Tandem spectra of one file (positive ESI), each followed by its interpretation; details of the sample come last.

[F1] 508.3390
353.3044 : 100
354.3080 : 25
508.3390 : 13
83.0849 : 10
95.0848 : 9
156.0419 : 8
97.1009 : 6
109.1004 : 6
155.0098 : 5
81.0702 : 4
Ion formula probably C25H51NO7P+. Class: Glycerophospholipids. Eluted at 12.6 min.
Peak assignments: m/z 508.3390 C25H51NO7P+ (precursor); m/z 353.3044 C22H41O3+; m/z 156.0419 C3H11NO4P+; m/z 155.0098 C3H8O5P+; m/z 109.1004 C8H13+; m/z 97.1009 C7H13+; m/z 95.0848 C7H11+; m/z 83.0849 C6H11+

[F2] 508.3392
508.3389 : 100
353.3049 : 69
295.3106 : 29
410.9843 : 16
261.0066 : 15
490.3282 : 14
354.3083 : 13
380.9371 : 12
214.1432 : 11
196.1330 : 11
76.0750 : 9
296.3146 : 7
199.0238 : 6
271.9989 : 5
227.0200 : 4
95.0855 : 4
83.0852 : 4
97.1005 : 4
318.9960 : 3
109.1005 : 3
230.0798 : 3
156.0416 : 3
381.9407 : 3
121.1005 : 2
Likely formula C25H50NO7P ([M+H]+, ion C25H51NO7P+). Class: Glycerophospholipids. This scan alone may not settle the call. Eluted at 12.8 min.
Possible structures for C25H50NO7P [M+H]+ (probability): 0.11 CCCCCCCCCC=CCCCCCCCC(=O)OCC(O)COP(=O)(O)OCCNC (in silico); 0.03 CCCCCCC1CC1CCCCCCCCCC(=O)OCC(O)COP(=O)(O)OCCNC (in silico); 0.86 none of these
Peak assignments: m/z 508.3389 C25H51NO7P+ (precursor); m/z 490.3282 C25H49NO6P+; m/z 353.3049 C22H41O3+; m/z 214.1432 C11H20NO3+; m/z 196.1330 C11H18NO2+; m/z 156.0416 C3H11NO4P+; m/z 109.1005 C8H13+; m/z 97.1005 C7H13+; m/z 95.0855 C7H11+; m/z 83.0852 C6H11+; m/z 76.0750 C3H10NO+

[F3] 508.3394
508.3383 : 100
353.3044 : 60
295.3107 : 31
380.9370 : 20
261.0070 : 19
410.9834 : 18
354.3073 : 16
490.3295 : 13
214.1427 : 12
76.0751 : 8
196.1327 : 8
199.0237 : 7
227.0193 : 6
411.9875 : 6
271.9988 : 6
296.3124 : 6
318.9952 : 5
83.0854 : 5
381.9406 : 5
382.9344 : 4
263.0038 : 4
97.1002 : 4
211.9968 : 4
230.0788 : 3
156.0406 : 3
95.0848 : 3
Ion formula probably C25H51NO7P+. This scan alone may not settle the call. Eluted at 12.8 min.

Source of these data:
Source: Burkholderia cenocepacia
Mass spectrometer: impact II
Preparation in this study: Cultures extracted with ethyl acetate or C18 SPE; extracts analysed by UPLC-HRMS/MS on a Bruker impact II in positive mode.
Genotype: wild type
Method: positive mode, impact II
Extract: ethyl acetate
Medium: M9 minimal medium
Strain: J2315
Study: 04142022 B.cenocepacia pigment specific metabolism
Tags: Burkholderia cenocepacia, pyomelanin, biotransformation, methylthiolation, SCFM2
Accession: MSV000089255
